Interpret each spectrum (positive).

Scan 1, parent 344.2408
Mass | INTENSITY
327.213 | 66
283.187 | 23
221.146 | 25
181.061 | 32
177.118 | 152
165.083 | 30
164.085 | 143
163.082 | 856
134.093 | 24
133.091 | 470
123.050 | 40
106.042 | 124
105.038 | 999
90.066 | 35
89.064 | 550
Tentative composition C18H34NO5+. This spectrum alone may not be enough to confirm it. Much of the strong signal is not assigned to this ion. tR 157 s.

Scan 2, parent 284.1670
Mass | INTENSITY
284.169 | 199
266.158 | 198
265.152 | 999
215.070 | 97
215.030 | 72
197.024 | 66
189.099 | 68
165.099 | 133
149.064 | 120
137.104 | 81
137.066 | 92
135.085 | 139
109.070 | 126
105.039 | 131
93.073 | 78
Formula candidates: C15H26NO2S+ 0.24. tR 173 s.

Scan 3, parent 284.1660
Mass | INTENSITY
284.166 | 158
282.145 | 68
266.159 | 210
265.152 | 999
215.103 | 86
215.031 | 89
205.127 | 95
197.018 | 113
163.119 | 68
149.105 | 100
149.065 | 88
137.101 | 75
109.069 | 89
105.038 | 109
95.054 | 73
Formula candidates: C15H26NO2S+ 0.13. tR 174 s.

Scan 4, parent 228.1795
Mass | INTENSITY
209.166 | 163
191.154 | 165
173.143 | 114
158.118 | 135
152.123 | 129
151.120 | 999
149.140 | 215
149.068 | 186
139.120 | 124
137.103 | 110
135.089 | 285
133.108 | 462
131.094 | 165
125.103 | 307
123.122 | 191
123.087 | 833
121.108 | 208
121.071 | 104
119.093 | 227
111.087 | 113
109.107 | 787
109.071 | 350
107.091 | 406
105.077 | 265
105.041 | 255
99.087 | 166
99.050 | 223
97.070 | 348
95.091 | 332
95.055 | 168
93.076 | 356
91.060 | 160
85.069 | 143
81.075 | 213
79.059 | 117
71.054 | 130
Fragments with one fitting formula: 149.140 C5H17N4O+. tR 205 s.

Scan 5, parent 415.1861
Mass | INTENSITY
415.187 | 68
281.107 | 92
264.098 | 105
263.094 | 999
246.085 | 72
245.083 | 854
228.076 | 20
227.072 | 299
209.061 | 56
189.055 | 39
Formula candidates: C22H27N2O6+ 0.36. tR 213 s.

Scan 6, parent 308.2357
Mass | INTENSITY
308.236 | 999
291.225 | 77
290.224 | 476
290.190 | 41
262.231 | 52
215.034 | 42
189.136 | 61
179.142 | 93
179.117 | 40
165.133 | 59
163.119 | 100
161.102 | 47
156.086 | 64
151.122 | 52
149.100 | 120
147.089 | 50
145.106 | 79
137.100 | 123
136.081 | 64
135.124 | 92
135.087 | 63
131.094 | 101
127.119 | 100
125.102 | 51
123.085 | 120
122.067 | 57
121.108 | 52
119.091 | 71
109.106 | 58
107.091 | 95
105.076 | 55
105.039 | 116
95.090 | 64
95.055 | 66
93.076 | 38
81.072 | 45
Losses from the precursor: H2O to 290.224, CH2O2 to 262.231. Fragments with one fitting formula: 81.072 C6H9+. Formula candidates: C17H30N3O2+ 0.11. tR 256 s.

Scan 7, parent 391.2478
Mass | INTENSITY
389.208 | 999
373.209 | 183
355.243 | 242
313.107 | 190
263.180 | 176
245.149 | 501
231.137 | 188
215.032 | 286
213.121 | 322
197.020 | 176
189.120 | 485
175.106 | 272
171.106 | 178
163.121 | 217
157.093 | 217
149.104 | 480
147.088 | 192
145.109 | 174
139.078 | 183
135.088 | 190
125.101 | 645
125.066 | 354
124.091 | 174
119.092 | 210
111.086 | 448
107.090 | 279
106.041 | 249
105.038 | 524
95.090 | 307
Tentative composition C21H36NaO5+. This ion alone may not settle the call. Much of the strong signal is not assigned to this ion. tR 268 s.

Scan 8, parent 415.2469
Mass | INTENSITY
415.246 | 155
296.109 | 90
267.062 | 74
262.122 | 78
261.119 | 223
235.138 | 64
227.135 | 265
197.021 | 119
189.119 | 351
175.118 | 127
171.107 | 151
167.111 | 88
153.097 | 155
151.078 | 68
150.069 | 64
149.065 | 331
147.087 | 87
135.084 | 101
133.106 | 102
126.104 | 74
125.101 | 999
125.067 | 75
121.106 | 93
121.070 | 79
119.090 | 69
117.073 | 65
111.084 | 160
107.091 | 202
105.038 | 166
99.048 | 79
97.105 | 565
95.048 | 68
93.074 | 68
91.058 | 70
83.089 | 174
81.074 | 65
Tentative composition C23H36NaO5+. This ion alone may not settle the call. Much of the strong signal is not assigned to this ion. tR 290 s.

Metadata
Organism or sample type: Homo sapiens
Acquired on: maXis
Preparation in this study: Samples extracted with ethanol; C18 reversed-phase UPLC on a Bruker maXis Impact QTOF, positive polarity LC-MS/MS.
Method: C18 RP-UPLC maXis Impact positive mode
Clinical group: healthy late preterm infant
Material: oral cavity swab
